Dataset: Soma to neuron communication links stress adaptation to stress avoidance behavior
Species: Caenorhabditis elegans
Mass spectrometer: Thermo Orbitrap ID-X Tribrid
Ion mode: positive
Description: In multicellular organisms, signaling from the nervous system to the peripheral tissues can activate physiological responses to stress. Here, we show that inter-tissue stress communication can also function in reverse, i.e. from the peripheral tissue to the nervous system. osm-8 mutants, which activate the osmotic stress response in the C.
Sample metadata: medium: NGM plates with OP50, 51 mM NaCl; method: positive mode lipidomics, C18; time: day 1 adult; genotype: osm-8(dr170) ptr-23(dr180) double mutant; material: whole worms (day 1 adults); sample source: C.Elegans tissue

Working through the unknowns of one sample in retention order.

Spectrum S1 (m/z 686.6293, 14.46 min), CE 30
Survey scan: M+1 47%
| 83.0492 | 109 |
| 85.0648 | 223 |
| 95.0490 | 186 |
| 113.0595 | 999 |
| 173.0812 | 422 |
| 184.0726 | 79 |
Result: Low-mass fragments fit 113.0595 C6H9O2+, 95.0490 C6H7O+, 85.0648 C5H9O+, 83.0492 C5H7O+.

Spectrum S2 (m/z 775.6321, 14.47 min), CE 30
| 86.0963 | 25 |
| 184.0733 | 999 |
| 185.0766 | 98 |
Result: Likely the lipid SM 38:1;O3 (C43H88N2O7P, [M]+). The spectrum may be mixed.
Peaks:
m/z 184.0733 C5H15NO4P+

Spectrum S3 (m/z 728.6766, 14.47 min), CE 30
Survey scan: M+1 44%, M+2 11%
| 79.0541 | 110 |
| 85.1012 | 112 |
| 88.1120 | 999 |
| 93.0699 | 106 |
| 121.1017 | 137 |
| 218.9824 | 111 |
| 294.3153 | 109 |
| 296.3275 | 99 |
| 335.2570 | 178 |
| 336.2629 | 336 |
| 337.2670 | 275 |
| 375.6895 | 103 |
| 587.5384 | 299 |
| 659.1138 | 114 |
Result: Low-mass fragments fit 93.0699 C7H9+, 88.1120 C5H14N+, 85.1012 C6H13+, 79.0541 C6H7+.

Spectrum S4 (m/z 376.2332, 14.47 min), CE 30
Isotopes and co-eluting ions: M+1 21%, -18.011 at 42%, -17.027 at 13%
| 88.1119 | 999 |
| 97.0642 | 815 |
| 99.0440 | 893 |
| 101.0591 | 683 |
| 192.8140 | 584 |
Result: Tentative composition C18H34NO7+.
Peaks:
m/z 88.1119 C5H14N+
m/z 97.0642 C6H9O+
m/z 99.0440 C5H7O2+
m/z 101.0591 C5H9O2+

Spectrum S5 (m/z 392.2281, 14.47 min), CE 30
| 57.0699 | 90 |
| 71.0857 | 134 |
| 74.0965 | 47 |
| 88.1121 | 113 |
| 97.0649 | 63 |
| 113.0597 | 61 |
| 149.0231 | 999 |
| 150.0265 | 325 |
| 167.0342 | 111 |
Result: Tentative composition C18H34NO8+. The call may need more than this one scan. The spectrum may be mixed.
Peaks:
m/z 57.0699 C4H9+
m/z 71.0857 C5H11+
m/z 97.0649 C6H9O+
m/z 113.0597 C6H9O2+
m/z 149.0231 C8H5O3+
m/z 167.0342 C8H7O4+

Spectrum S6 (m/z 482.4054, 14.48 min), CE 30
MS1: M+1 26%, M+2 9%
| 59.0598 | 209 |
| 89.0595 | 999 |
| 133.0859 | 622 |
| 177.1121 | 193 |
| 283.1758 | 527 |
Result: Tentatively CCCCCCCCCCCCCOCCOCCOCCOCCOCCOCCO or a related isomer (C25H52O7, [M+NH4]+). Likely class: Organooxygen compounds.
Possible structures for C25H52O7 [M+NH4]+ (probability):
CCCCCCCCCCCCCOCCOCCOCCOCCOCCOCCO (0.45)
none of these (0.55)

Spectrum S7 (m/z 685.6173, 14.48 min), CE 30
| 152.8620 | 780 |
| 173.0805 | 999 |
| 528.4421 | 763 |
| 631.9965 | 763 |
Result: Tentative composition C41H82NO6+. What was isolated is the M+1 isotope of that ion. The spectrum may be mixed.

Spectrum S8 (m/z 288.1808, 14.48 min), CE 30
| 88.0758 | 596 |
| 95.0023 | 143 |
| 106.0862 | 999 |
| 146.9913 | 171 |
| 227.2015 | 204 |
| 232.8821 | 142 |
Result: Tentative composition C14H26NO5+. A better scan would help confirm this. The spectrum may be mixed.
Peaks:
m/z 88.0758 C4H10NO+
m/z 106.0862 C4H12NO2+

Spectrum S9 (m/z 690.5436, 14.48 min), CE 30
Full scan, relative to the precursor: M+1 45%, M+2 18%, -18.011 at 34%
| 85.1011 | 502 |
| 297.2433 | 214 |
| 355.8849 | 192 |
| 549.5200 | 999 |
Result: Tentative composition C38H77NO7P+.

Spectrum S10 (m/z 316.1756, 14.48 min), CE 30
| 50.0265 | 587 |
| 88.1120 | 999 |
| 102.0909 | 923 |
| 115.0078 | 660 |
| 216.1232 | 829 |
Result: Tentative composition C15H26NO6+. A better scan would help confirm this. The spectrum may be mixed.
Peaks:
m/z 88.1120 C5H14N+
m/z 102.0909 C5H12NO+
m/z 216.1232 C10H18NO4+

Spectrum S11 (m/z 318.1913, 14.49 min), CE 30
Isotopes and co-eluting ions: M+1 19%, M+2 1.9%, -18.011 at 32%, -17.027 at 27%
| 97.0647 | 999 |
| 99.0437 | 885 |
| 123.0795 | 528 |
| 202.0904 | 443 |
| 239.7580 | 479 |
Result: Tentative composition C15H28NO6+. A better scan would help confirm this.
Peaks:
m/z 97.0647 C6H9O+
m/z 99.0437 C5H7O2+
m/z 123.0795 C8H11O+

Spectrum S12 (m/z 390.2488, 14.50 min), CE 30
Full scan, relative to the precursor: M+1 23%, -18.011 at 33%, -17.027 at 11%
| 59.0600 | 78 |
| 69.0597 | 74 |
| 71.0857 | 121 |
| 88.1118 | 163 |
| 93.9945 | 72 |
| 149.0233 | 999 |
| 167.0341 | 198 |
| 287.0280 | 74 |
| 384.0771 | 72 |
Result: Low-mass fragments fit 88.1118 C5H14N+, 71.0857 C5H11+, 59.0600 C2H7N2+.

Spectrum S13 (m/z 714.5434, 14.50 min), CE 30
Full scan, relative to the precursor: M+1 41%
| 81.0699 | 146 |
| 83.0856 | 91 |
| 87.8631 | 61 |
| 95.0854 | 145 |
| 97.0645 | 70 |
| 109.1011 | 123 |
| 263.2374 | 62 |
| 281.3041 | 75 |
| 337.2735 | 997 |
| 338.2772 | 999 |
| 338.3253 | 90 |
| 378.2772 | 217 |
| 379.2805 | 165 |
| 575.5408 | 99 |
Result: Ion formula C40H77NO7P+; adduct and structure open. Likely class: Glycerophospholipids.
Peaks:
m/z 81.0699 C6H9+
m/z 83.0856 C6H11+
m/z 95.0854 C7H11+
m/z 97.0645 C6H9O+
m/z 109.1011 C8H13+
m/z 263.2374 C18H31O+
m/z 337.2735 C21H37O3+
m/z 378.2772 C19H41NO4P+

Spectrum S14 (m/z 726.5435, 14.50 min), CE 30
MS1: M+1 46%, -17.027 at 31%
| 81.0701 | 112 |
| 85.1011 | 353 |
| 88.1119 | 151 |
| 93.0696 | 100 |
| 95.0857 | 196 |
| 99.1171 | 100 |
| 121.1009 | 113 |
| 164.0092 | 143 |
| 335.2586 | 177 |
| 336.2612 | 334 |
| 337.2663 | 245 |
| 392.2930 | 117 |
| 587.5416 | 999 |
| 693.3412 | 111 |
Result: Tentative composition C41H77NO7P+.

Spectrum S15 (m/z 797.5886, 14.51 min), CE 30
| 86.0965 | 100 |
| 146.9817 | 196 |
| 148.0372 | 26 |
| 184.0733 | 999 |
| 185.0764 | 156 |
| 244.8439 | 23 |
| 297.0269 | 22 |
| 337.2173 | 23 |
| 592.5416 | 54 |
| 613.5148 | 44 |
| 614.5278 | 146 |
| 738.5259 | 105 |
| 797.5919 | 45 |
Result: Tentative composition C45H83NO8P+. The spectrum may be mixed.

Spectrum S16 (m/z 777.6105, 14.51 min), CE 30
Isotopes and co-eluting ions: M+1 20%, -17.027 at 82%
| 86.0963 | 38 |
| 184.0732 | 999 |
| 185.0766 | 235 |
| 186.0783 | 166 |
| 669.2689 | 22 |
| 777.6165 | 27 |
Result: Tentative composition C42H86N2O8P+. This ion alone may not settle the call.
Peaks:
m/z 184.0732 C5H15NO4P+
m/z 777.6165 C42H86N2O8P+ precursor

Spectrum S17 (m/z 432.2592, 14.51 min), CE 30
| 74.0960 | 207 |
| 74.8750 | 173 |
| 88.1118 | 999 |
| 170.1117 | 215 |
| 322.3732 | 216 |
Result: Low-mass fragments fit 88.1118 C5H14N+, 74.0960 C4H12N+. The spectrum may be mixed.

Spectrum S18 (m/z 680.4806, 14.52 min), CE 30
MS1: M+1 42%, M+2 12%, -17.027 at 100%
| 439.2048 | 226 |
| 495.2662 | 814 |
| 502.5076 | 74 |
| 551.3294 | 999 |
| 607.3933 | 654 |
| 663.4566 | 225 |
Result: Tentative composition C42H67NO4P+. A better scan would help confirm this.

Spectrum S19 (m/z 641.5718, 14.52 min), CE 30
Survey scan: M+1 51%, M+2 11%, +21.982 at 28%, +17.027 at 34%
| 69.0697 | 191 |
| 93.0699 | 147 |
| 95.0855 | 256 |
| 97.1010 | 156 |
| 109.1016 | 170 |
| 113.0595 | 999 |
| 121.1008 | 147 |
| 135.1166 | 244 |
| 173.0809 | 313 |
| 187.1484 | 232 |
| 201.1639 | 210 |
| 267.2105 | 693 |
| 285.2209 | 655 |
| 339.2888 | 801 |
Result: Tentative composition C39H77O6+. This ion alone may not settle the call.
Peaks:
m/z 69.0697 C5H9+
m/z 93.0699 C7H9+
m/z 95.0855 C7H11+
m/z 97.1010 C7H13+
m/z 109.1016 C8H13+
m/z 113.0595 C6H9O2+
m/z 121.1008 C9H13+
m/z 135.1166 C10H15+
m/z 173.0809 C8H13O4+
m/z 187.1484 C14H19+
m/z 201.1639 C15H21+
m/z 267.2105 C20H27+
m/z 285.2209 C20H29O+
m/z 339.2888 C21H39O3+

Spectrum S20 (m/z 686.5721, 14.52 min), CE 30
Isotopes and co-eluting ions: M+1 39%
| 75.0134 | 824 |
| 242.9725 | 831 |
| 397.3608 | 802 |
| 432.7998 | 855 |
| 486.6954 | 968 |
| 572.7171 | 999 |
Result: Reads as inorganic or metal-containing ion.

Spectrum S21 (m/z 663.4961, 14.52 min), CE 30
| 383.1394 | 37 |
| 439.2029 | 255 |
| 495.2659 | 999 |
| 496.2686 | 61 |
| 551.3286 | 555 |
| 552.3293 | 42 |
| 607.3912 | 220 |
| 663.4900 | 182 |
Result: Ion formula C41H68NaO5+; adduct and structure open. This ion alone may not settle the call. Some main peaks are unassigned, so the spectrum may be mixed. The spectrum may be mixed.

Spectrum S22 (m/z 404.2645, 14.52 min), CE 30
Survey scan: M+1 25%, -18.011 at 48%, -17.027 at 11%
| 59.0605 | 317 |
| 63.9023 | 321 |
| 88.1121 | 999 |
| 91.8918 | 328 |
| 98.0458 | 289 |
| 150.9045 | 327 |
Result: Tentative composition C20H38NO7+. A better scan would help confirm this. Some main peaks are unassigned, so the spectrum may be mixed.

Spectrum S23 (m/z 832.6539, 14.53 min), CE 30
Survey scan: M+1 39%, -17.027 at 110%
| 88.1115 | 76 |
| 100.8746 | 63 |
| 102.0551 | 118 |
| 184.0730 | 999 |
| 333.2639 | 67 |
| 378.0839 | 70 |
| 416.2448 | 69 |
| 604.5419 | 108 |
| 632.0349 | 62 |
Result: Low-mass fragments fit 102.0551 C4H8NO2+, 88.1115 C5H14N+.

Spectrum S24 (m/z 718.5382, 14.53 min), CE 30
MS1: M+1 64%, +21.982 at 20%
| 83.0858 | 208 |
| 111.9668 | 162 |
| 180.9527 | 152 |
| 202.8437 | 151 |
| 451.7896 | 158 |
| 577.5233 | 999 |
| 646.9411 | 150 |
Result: Tentative composition C39H77NO8P+.

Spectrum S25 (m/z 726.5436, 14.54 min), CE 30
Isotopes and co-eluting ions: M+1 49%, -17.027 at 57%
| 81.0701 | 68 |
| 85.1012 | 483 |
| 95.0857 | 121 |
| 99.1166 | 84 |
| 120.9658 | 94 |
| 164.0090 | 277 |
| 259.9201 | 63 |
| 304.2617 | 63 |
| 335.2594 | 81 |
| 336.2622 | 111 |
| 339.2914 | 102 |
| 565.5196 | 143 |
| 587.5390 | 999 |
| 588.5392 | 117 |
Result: Likely the lipid PE O-36:4 (C41H76NO7P, [M+H]+). A better scan would help confirm this.
Peaks:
m/z 81.0701 C6H9+
m/z 85.1012 C6H13+
m/z 95.0857 C7H11+
m/z 99.1166 C7H15+
m/z 339.2914 C24H37N+•
m/z 565.5196 C36H69O4+
m/z 587.5390 C39H71O3+

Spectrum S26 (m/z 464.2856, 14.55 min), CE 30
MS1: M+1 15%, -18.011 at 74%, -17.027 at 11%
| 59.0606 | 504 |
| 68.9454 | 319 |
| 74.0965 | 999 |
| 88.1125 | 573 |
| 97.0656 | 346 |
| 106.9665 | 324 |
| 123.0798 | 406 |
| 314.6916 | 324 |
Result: Tentative composition C22H42NO9+. This ion alone may not settle the call.
Peaks:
m/z 74.0965 C4H12N+
m/z 88.1125 C5H14N+
m/z 123.0798 C8H11O+

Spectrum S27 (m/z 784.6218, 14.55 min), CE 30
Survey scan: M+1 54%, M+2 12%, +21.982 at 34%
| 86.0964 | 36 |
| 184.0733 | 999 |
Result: Tentative composition C45H87NO7P+.
Peaks:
m/z 184.0733 C5H15NO4P+

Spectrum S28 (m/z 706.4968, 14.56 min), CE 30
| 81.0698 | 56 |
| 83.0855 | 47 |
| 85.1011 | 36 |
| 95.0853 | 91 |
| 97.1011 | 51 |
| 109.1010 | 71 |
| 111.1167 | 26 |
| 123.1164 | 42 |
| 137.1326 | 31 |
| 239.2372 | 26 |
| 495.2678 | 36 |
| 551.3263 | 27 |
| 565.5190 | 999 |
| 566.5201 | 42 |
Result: Low-mass fragments fit 109.1010 C8H13+, 97.1011 C7H13+, 95.0853 C7H11+, 81.0698 C6H9+. The spectrum may be mixed.

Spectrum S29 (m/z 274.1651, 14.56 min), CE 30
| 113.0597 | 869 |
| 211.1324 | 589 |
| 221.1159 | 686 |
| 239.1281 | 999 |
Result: Tentative composition C13H24NO5+. The spectrum may be mixed.
Peaks:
m/z 113.0597 C6H9O2+
m/z 211.1324 C12H19O3+
m/z 221.1159 C13H17O3+
m/z 239.1281 C13H19O4+
